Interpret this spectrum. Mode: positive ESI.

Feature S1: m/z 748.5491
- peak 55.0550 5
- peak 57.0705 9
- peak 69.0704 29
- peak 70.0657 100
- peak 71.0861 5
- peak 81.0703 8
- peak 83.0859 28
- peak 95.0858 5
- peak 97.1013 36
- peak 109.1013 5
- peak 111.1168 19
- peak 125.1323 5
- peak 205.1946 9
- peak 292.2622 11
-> Low-mass fragments fit 125.1323 C9H17+, 111.1168 C8H15+, 97.1013 C7H13+, 95.0858 C7H11+, 83.0859 C6H11+. Retention 3284 s.

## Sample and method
Species: Aspergillus wentii
Instrument: Q Exactive
Project: FAC-MS A terreus
